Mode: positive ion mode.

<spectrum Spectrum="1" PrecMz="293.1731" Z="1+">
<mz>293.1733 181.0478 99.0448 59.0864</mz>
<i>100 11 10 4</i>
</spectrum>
Best ion formula, uncertain: C15H26NaO4+. Confidence 0.81. Observed at 686 s.
Fragment ions: 59.0864 C4H11+; 99.0448 C5H7O2+ (loss of C10H19NaO2); 181.0478 C7H10NaO4+ (loss of C8H16); 293.1733 C15H26NaO4+ precursor

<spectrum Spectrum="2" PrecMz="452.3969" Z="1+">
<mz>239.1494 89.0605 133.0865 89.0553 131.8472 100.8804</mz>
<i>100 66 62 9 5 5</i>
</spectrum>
Likely CCCCCCCCCCCCCCOCCOCCOCCOCCOCCO or a close isomer (C24H50O6, [M+NH4]+). Confidence 0.73. Observed at 688 s.
Ranked candidates for C24H50O6 [M+NH4]+: 0.73 CCCCCCCCCCCCCCOCCOCCOCCOCCOCCO; 0.27 not listed
Fragment ions: 239.1494 C10H23O6+

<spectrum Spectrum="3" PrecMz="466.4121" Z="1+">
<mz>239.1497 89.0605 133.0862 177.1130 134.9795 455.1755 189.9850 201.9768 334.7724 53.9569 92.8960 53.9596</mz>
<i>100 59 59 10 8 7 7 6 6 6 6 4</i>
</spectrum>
Likely formula C25H52O6 ([M+NH4]+, ion C25H56NO6+). Confidence 0.87. Observed at 701 s.
Ranked candidates for C25H52O6 [M+NH4]+: 0.29 CCCCCCCCCCCCCCCOCCOCCOCCOCCOCCO; 0.06 CCCCCCCCCCCCCC(C)OCCOCCOCCOCCOCCO (in silico); 0.65 not listed
Fragment ions: 239.1497 C10H23O6+

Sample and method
Organism: Akkermansia muciniphila
Instrument: Q Exactive
This injection: extract: methanol-water 1:1; time: 18 h; treatment: no chemical mixture (control); method: C18 reverse phase, positive ESI, Q Exactive; strain: ATCC BAA-835
Title: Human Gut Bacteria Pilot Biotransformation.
Keywords: biotransformation, hamburger
MassIVE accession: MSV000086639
